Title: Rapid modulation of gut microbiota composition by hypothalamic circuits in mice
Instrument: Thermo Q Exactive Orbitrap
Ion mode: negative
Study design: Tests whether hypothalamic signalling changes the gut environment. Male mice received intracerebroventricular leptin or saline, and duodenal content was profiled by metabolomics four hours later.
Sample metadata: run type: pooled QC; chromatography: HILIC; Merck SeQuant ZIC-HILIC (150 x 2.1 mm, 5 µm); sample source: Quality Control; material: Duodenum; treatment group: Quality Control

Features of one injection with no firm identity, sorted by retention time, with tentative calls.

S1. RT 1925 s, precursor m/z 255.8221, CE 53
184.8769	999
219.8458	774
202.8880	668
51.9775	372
Likely inorganic or metal-containing ion. (p = 0.65)

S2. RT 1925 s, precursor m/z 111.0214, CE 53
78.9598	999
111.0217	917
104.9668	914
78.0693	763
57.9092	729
Likely inorganic or metal-containing ion. (p = 0.65) The spectrum may be mixed.

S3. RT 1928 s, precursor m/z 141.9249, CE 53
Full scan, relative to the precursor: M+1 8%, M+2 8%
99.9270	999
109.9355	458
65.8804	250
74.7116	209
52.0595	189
Likely inorganic or metal-containing ion. (p = 0.80)

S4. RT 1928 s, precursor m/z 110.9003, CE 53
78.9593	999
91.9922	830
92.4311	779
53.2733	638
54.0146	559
Likely inorganic or metal-containing ion. A better scan would help confirm this. (p = 0.78)

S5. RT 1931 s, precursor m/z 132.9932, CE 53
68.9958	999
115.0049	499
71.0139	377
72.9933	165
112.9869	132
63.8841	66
Low-mass fragments fit 71.0139 C3H3O2-. Formula: undetermined. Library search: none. The spectrum may be mixed.

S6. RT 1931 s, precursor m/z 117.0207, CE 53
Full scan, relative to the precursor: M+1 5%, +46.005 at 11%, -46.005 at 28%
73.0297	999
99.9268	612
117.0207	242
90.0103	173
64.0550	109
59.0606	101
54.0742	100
Likely inorganic or metal-containing ion. A better scan would help confirm this. (p = 0.78)

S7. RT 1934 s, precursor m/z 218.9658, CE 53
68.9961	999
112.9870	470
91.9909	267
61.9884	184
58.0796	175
Best ion formula, uncertain: C3H2ClF6O2-. A better scan would help confirm this.

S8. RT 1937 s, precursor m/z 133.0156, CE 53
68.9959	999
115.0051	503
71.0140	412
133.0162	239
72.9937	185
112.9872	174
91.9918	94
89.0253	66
Best ion formula, uncertain: C5HN4O-. A better scan would help confirm this. Much of the strong signal is not assigned to this ion. The spectrum may be mixed.

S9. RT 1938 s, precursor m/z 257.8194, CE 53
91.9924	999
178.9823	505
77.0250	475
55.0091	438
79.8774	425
Likely inorganic or metal-containing ion. A better scan would help confirm this. (p = 0.78)

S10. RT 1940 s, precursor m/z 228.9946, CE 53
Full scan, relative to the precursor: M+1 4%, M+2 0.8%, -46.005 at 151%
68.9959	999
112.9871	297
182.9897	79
Best ion formula, uncertain: C4H3F6O4-. (p = 0.84).
Assigned peaks: 68.9959: CF3- | 182.9897: C3HF6O2-

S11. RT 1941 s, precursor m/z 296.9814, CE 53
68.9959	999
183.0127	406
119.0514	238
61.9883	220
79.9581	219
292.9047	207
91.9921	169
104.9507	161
Best ion formula, uncertain: C5H4F6NaO6-. This ion alone may not settle the call. Much of the strong signal is not assigned to this ion.

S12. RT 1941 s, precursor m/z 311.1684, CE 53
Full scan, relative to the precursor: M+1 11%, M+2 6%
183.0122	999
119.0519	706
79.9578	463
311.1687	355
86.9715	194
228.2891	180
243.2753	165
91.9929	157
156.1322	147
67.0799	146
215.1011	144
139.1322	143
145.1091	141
Ion formula C17H27O3S-; adduct and structure open. A better scan would help confirm this.

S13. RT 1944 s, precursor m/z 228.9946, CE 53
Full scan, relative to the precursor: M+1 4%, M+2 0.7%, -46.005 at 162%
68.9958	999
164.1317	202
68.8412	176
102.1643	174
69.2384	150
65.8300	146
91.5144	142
Ion formula C4H3F6O4-; adduct and structure open. Likely class: Organooxygen compounds. A better scan would help confirm this. (p = 0.97).
Assigned peaks: 68.9958: CF3-

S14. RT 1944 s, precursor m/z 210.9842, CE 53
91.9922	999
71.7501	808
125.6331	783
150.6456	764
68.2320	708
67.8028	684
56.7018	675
Best ion formula, uncertain: C4HF6O3-. This ion alone may not settle the call. Much of the strong signal is not assigned to this ion.

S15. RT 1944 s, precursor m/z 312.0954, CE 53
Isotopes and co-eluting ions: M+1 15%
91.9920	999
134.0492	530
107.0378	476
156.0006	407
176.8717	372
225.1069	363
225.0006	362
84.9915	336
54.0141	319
Best ion formula, uncertain: C11H14N5O6-. A better scan would help confirm this. Much of the strong signal is not assigned to this ion.

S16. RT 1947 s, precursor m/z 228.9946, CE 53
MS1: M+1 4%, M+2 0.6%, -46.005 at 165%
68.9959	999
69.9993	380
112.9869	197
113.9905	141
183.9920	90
Ion formula C4H3F6O4-; adduct and structure open. Likely class: Organooxygen compounds. A better scan would help confirm this. (p = 0.97).
Assigned peaks: 68.9959: CF3-

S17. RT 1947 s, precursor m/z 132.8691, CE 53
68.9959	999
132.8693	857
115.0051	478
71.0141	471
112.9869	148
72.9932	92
Formula: undetermined. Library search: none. The spectrum may be mixed.

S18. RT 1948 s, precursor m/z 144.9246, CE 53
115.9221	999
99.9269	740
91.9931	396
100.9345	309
Likely inorganic or metal-containing ion. (p = 0.80) The spectrum may be mixed.

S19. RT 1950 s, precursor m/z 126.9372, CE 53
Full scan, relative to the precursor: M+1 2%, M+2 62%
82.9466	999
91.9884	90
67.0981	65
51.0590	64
Likely inorganic or metal-containing ion. A better scan would help confirm this. (p = 0.78)

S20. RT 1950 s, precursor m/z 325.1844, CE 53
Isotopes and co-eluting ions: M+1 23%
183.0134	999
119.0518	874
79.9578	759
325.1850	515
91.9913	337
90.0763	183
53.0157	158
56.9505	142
Ion formula C18H29O3S-; adduct and structure open. A better scan would help confirm this.

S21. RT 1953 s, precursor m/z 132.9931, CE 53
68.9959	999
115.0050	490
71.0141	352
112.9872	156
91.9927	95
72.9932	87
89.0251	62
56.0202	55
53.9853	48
Low-mass fragments fit 71.0141 C3H3O2-. Formula: undetermined. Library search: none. The spectrum may be mixed.

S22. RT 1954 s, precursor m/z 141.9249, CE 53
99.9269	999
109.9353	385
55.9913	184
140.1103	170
Likely inorganic or metal-containing ion. (p = 0.65)

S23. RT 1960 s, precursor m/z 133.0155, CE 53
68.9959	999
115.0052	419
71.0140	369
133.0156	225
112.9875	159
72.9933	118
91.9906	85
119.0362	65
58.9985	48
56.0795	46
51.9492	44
Mass differences fit H2O to 115.0052. Low-mass fragments fit 72.9933 C2HO3-, 71.0140 C3H3O2-. Formula: undetermined. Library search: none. The spectrum may be mixed.

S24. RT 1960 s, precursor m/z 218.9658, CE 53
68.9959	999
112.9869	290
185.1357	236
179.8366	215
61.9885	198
Best ion formula, uncertain: C3H2ClF6O2-. A better scan would help confirm this. (p = 0.82).
Assigned peaks: 68.9959: CF3-

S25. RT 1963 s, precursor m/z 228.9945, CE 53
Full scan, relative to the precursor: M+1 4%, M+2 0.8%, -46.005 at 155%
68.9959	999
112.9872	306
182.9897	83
Best ion formula, uncertain: C4H3F6O4-. (p = 0.84).
Assigned peaks: 68.9959: CF3- | 182.9897: C3HF6O2-

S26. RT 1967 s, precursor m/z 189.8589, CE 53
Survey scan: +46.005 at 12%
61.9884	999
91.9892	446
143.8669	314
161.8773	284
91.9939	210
Likely inorganic or metal-containing ion. A better scan would help confirm this. (p = 0.78)

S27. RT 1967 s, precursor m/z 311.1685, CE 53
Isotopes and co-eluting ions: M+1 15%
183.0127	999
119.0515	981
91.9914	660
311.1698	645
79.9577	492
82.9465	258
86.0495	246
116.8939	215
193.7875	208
C17H27O3S-; most likely C17H28O3S as [M-H]-. No structure assigned. Likely class: Benzene and substituted derivatives. A better scan would help confirm this. (p = 0.93).
Assigned peaks: 183.0127: C8H7O3S- | 311.1698: C17H27O3S- precursor
Possible structures for C17H28O3S [M-H]- (probability): 10% C11-LAS, CCCCCCC(CCCC)c1ccc(S(=O)(=O)O)cc1 | 6% 4-undecan-3-ylbenzenesulfonic acid, CCCCCCCCC(CC)c1ccc(S(=O)(=O)O)cc1 | 5% 4-undecan-6-ylbenzenesulfonic acid, CCCCCC(CCCCC)c1ccc(S(=O)(=O)O)cc1 | 4% 4-undecan-4-ylbenzenesulfonic acid, CCCCCCCC(CCC)c1ccc(S(=O)(=O)O)cc1 (in silico) | 75% other

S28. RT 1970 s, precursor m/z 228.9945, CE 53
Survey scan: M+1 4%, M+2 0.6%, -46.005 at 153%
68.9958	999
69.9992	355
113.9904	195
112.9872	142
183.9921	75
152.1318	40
Ion formula C4H3F6O4-; adduct and structure open. Likely class: Organooxygen compounds. A better scan would help confirm this. (p = 0.97).
Assigned peaks: 68.9958: CF3-

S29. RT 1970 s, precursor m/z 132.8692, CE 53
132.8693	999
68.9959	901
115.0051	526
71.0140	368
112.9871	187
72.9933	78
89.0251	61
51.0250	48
Formula: undetermined. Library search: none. The spectrum may be mixed.
